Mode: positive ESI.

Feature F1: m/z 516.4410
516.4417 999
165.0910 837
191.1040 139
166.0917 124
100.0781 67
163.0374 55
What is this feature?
Tentative formulas, best first: C33H58NO3+ (43% of fragment height). Elutes at 503 s.

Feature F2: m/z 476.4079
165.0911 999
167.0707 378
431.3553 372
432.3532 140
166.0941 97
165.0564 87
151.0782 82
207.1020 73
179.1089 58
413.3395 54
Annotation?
Tentative formulas, best first: C30H54NO3+ (56% of fragment height). Elutes at 624 s.

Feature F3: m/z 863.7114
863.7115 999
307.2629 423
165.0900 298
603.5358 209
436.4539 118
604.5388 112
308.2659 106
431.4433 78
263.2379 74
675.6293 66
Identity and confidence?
No confident match or formula. Elutes at 559 s.

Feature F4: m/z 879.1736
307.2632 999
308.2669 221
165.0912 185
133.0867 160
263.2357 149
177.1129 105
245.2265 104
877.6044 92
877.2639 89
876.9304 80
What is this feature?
Unknown. Elutes at 600 s.

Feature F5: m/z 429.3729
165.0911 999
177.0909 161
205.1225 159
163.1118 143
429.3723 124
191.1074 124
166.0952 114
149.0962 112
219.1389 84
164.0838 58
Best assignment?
Likely formula C29H48O2 ([M+H]+, ion C29H49O2+). Likely class: Prenol lipids. Estimated probability 0.74. Elutes at 792 s.
Candidates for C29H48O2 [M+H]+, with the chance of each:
- C=C(C)CCCC(C)CCCC(C)CCCC1(C)CCc2c(C)c(O)c(C)c(C)c2O1 0.30
- C=C(C)C(CCC(C)CCCC(C)C)CCC1(C)CCc2c(C)c(O)c(C)c(C)c2O1 0.03
- other 0.67
Fragment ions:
- 429.3723 C29H49O2+ precursor
- 219.1389 C14H19O2+
- 205.1225 C13H17O2+
- 191.1074 C12H15O2+
- 177.0909 C11H13O2+
- 163.1118 C11H15O+
- 149.0962 C10H13O+

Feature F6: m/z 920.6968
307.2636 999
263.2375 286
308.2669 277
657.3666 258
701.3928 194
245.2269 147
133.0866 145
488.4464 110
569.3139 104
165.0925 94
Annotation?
Unknown. Elutes at 605 s.

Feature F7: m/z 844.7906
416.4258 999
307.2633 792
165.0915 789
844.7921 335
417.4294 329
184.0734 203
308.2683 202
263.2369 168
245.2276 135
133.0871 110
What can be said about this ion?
Unknown. Elutes at 617 s.

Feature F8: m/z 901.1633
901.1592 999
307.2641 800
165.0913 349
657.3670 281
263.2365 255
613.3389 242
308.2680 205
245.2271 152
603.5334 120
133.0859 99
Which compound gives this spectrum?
Unassigned. Elutes at 555 s.

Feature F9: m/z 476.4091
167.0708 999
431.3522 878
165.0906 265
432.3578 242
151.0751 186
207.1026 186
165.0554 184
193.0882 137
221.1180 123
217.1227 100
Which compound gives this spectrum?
Mass differences fit C2H7N to 431.3522. Tentative formulas, best first: C30H54NO3+ (77% of fragment height). If right, neutral C30H53NO3, [M+H]+. Assuming C30H54NO3+: fragment formulas: 431.3522 C28H47O3+, 221.1180 C13H17O3+, 217.1227 C14H17O2+, 207.1026 C12H15O3+, 167.0708 C9H11O3+, 165.0554 C9H9O3+, 151.0751 C9H11O2+. Elutes at 632 s.

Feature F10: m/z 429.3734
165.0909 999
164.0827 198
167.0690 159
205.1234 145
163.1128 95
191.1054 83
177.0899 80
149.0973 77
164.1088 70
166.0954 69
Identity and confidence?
Best ion formula, uncertain: C29H49O2+. Estimated probability 0.58. Elutes at 676 s.
Candidates, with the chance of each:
- Cc1c(C)c2c(c(C)c1O)C=CC(C)(CCCC(C)CCCC(C)CCCC(C)C)O2 as [M+H]+ 0.30
- Tocopherylquinone, CC1=C(C)C(=O)C(CCC(C)(O)CCCC(C)CCCC(C)CCCC(C)C)=C(C)C1=O as [M+H-H2O]+ 0.07
- other 0.63
Fragment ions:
- 205.1234 C13H17O2+
- 164.0827 C10H12O2+•
- 163.1128 C11H15O+
- 149.0973 C10H13O+

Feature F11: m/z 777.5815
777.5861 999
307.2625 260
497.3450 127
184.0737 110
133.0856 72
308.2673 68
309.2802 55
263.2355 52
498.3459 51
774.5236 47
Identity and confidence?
Unassigned. Elutes at 583 s.

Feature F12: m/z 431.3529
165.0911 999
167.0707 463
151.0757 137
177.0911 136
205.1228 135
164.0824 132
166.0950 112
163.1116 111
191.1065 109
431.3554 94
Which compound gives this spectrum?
Best ion formula, uncertain: C28H47O3+. A better scan would help confirm this. Estimated probability 0.69. Elutes at 623 s.
Candidates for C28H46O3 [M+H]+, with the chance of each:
- CC1=C(C)C2=C(CCC(C)(CCCC(C)CCCC(C)CCCC(C)C)O2)C(=O)C1=O 0.07
- CC(=CCC1=C(O)C(C)=C(C)C(=O)C1=O)CCCC(C)CCCC(C)CCCC(C)C 0.04
- Cc1c(O)cc2c(c1C)OC(C)(CCCC(C)CCCC(C)CCCC(C)C)CC2=O 0.03
- other 0.86
Fragment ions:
- 431.3554 C28H47O3+ precursor
- 205.1228 C13H17O2+
- 191.1065 C12H15O2+
- 177.0911 C11H13O2+
- 167.0707 C9H11O3+
- 163.1116 C11H15O+
- 151.0757 C9H11O2+

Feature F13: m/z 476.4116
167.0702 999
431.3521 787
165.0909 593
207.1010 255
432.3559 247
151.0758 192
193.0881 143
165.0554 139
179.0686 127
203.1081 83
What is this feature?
Tentative formulas, best first: C30H54NO3+ (74% of fragment height). If right, neutral C30H53NO3, [M+H]+. Assuming C30H54NO3+: fragments: 431.3521 C28H47O3+, 207.1010 C12H15O3+, 203.1081 C13H15O2+, 167.0702 C9H11O3+, 165.0554 C9H9O3+, 151.0758 C9H11O2+. Elutes at 630 s.

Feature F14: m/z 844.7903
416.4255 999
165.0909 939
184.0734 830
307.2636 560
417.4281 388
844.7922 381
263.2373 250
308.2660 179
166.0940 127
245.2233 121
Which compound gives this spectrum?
Unknown. Elutes at 575 s.

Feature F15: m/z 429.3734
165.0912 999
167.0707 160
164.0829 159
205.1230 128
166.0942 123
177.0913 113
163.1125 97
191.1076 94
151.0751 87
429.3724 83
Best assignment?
Best ion formula, uncertain: C29H49O2+. Estimated probability 0.58. Elutes at 645 s.
Candidates, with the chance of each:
- Cc1c(C)c2c(c(C)c1O)C=CC(C)(CCCC(C)CCCC(C)CCCC(C)C)O2 as [M+H]+ 0.30
- Tocopherylquinone, CC1=C(C)C(=O)C(CCC(C)(O)CCCC(C)CCCC(C)CCCC(C)C)=C(C)C1=O as [M+H-H2O]+ 0.07
- other 0.63
Fragment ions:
- 429.3724 C29H49O2+ precursor
- 205.1230 C13H17O2+
- 191.1076 C12H15O2+
- 177.0913 C11H13O2+
- 164.0829 C10H12O2+•
- 163.1125 C11H15O+
- 151.0751 C9H11O2+

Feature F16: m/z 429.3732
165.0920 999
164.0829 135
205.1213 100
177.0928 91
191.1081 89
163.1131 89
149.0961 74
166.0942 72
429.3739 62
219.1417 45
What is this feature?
Likely formula C29H48O2 ([M+H]+, ion C29H49O2+). Likely class: Prenol lipids. A better scan would help confirm this. Estimated probability 0.79. Elutes at 568 s.
Candidates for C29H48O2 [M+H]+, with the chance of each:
- Cc1c(C)c2c(c(C)c1O)CCC(C)(C=CCC(C)CCCC(C)CCCC(C)C)O2 0.17
- Cc1c(C)c2c(c(C)c1O)CCC(C)(CCCC(C)CCCC(C)CCC1CC1C)O2 0.05
- C=C(C)C(CCC(C)CCCC(C)C)CCC1(C)CCc2c(C)c(O)c(C)c(C)c2O1 0.04
- CCCCCCCCCCCCCC=CCC1(C)CCc2c(C)c(O)c(C)c(C)c2O1 0.03
- other 0.71
Fragment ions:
- 429.3739 C29H49O2+ precursor
- 191.1081 C12H15O2+
- 164.0829 C10H12O2+•
- 163.1131 C11H15O+
- 149.0961 C10H13O+

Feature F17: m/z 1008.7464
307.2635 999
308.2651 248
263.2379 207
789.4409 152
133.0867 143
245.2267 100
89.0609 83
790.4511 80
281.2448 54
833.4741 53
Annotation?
Small ions: 89.0609 C4H9O2+. Elutes at 576 s.

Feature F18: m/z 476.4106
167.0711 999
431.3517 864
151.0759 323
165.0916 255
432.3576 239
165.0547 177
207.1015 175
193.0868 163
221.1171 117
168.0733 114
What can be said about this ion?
Tentative formulas, best first: C30H54NO3+ (80% of fragment height). If right, neutral C30H53NO3, [M+H]+. Assuming C30H54NO3+: peaks explained: 431.3517 C28H47O3+, 221.1171 C13H17O3+, 207.1015 C12H15O3+, 193.0868 C11H13O3+, 167.0711 C9H11O3+, 165.0547 C9H9O3+, 151.0759 C9H11O2+. Elutes at 638 s.

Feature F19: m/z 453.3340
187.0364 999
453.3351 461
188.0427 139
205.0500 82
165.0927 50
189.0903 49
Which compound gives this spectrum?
Best ion formula, uncertain: C28H46NaO3+. Estimated probability 0.58. Elutes at 604 s.
Candidates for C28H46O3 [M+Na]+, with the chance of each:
- Cc1c(O)cc2c(c1C=O)OC(C)(CCCC(C)CCCC(C)CCCC(C)C)CC2 0.11
- Cc1cc(O)c(C=O)c2c1OC(C)(CCCC(C)CCCC(C)CCCC(C)C)CC2 0.10
- CC(=O)c1c(O)ccc2c1OC(C)(CCCC(C)CCCC(C)CCCC(C)C)CC2 0.06
- CC(=O)c1cc2c(cc1O)OC(C)(CCCC(C)CCCC(C)CCCC(C)C)CC2 0.04
- other 0.69
Fragment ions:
- 453.3351 C28H46NaO3+ precursor
- 189.0903 C10H14NaO2+
- 187.0364 C9H8NaO3+

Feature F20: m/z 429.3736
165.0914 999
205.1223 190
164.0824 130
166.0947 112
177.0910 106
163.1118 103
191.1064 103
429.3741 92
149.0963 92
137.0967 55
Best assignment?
Likely formula C29H48O2 ([M+H]+, ion C29H49O2+). Likely class: Prenol lipids. Estimated probability 0.74. Elutes at 590 s.
Candidates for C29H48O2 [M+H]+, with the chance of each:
- C=C(C)CCCC(C)CCCC(C)CCCC1(C)CCc2c(C)c(O)c(C)c(C)c2O1 0.30
- C=C(C)C(CCC(C)CCCC(C)C)CCC1(C)CCc2c(C)c(O)c(C)c(C)c2O1 0.03
- other 0.67
Fragment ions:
- 429.3741 C29H49O2+ precursor
- 205.1223 C13H17O2+
- 191.1064 C12H15O2+
- 177.0910 C11H13O2+
- 163.1118 C11H15O+
- 149.0963 C10H13O+
- 137.0967 C9H13O+

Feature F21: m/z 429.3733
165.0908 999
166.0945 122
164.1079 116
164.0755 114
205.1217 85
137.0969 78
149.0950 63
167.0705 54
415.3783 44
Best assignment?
The ion is C29H49O2+. A better scan would help confirm this. Estimated probability 0.95. Elutes at 543 s.
Fragment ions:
- 205.1217 C13H17O2+
- 137.0969 C9H13O+

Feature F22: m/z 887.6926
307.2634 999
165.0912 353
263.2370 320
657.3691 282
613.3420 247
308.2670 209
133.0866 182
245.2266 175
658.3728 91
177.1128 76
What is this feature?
Not annotated. Elutes at 611 s.

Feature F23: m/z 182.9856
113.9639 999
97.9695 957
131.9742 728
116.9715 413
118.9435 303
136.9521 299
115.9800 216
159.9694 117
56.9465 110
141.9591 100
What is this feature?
Reads as inorganic or metal-containing ion. Estimated probability 0.80. Elutes at 801 s.

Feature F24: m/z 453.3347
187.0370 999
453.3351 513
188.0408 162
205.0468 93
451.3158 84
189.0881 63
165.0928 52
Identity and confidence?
Best ion formula, uncertain: C28H46NaO3+. Estimated probability 0.58. Elutes at 605 s.
Candidates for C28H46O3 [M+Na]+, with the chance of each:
- Cc1c(O)cc2c(c1C=O)OC(C)(CCCC(C)CCCC(C)CCCC(C)C)CC2 0.11
- Cc1cc(O)c(C=O)c2c1OC(C)(CCCC(C)CCCC(C)CCCC(C)C)CC2 0.10
- CC(=O)c1c(O)ccc2c1OC(C)(CCCC(C)CCCC(C)CCCC(C)C)CC2 0.06
- CC(=O)c1cc2c(cc1O)OC(C)(CCCC(C)CCCC(C)CCCC(C)C)CC2 0.04
- other 0.69
Fragment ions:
- 453.3351 C28H46NaO3+ precursor
- 189.0881 C10H14NaO2+
- 187.0370 C9H8NaO3+

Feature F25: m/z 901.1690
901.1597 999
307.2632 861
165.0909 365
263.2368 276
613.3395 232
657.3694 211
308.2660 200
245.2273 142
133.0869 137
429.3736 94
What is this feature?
No annotation. Elutes at 559 s.

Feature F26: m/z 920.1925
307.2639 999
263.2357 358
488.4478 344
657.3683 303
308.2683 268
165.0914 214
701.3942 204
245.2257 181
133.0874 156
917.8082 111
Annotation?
Unknown. Elutes at 539 s.

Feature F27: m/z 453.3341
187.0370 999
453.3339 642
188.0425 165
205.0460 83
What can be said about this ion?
Best ion formula, uncertain: C28H46NaO3+. Estimated probability 0.58. Elutes at 617 s.
Candidates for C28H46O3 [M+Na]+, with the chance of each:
- Cc1c(O)cc2c(c1C=O)OC(C)(CCCC(C)CCCC(C)CCCC(C)C)CC2 0.11
- Cc1cc(O)c(C=O)c2c1OC(C)(CCCC(C)CCCC(C)CCCC(C)C)CC2 0.10
- CC(=O)c1c(O)ccc2c1OC(C)(CCCC(C)CCCC(C)CCCC(C)C)CC2 0.06
- CC(=O)c1cc2c(cc1O)OC(C)(CCCC(C)CCCC(C)CCCC(C)C)CC2 0.04
- other 0.69
Fragment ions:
- 453.3339 C28H46NaO3+ precursor
- 187.0370 C9H8NaO3+

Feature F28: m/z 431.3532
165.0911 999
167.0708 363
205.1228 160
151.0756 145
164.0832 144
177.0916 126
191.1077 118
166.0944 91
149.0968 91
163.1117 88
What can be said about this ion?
Best ion formula, uncertain: C28H47O3+. A better scan would help confirm this. Estimated probability 0.65. Elutes at 622 s.
Candidates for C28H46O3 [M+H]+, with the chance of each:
- CC1=C(C)C2=C(CCC(C)(CCCC(C)CCCC(C)CCCC(C)C)O2)C(=O)C1=O 0.07
- CC(=CCC1=C(O)C(C)=C(C)C(=O)C1=O)CCCC(C)CCCC(C)CCCC(C)C 0.04
- Cc1c(O)cc2c(c1C)OC(C)(CCCC(C)CCCC(C)CCCC(C)C)CC2=O 0.03
- other 0.86
Fragment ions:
- 205.1228 C13H17O2+
- 191.1077 C12H15O2+
- 177.0916 C11H13O2+
- 167.0708 C9H11O3+
- 164.0832 C10H12O2+•
- 163.1117 C11H15O+
- 151.0756 C9H11O2+
- 149.0968 C10H13O+

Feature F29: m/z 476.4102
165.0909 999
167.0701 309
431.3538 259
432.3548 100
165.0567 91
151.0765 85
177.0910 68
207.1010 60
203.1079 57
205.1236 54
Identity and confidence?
Mass differences fit C2H7N to 431.3538. Tentative formulas, best first: C30H54NO3+ (63% of fragment height). If right, neutral C30H53NO3, [M+H]+. Assuming C30H54NO3+: main product ions: 431.3538 C28H47O3+, 207.1010 C12H15O3+, 205.1236 C13H17O2+, 203.1079 C13H15O2+, 177.0910 C11H13O2+, 167.0701 C9H11O3+, 151.0765 C9H11O2+. Elutes at 627 s.

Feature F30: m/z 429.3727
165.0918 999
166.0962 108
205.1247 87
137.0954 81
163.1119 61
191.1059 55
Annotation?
Likely formula C29H48O2 ([M+H]+, ion C29H49O2+). Likely class: Prenol lipids. Estimated probability 0.84. Elutes at 784 s.
Candidates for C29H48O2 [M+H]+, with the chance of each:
- Cc1c(C)c2c(c(C)c1O)CCC(C)(C=CCC(C)CCCC(C)CCCC(C)C)O2 0.19
- Cc1c(C)c2c(c(C)c1O)CCC(C)(CCCC(C)CCCC(C)CCC1CC1C)O2 0.05
- C=C(C)C(CCC(C)CCCC(C)C)CCC1(C)CCc2c(C)c(O)c(C)c(C)c2O1 0.04
- CCCCCCCCCCCCCC=CCC1(C)CCc2c(C)c(O)c(C)c(C)c2O1 0.03
- other 0.69
Fragment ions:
- 163.1119 C11H15O+

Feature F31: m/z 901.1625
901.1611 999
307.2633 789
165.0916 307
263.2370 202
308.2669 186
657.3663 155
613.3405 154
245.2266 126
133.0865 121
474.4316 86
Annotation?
Unknown. Elutes at 622 s.

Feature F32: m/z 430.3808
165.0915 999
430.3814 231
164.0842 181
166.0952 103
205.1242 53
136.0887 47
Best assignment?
Tentative formulas, best first: C25H53NO2P+ (74% of fragment height). Elutes at 804 s.

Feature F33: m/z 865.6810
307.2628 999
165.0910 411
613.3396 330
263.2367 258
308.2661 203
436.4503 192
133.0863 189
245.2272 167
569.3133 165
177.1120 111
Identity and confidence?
Unknown. Elutes at 649 s.

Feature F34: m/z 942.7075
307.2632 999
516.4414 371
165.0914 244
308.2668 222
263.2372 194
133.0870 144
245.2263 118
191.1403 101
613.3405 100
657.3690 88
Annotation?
Unassigned. Elutes at 608 s.

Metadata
Instrument: maXis
Sample: method: C18 RP-UHPLC, positive mode, maXis Impact; run type: blank
Dataset: GFOP - Food - Plate8 normalLQ
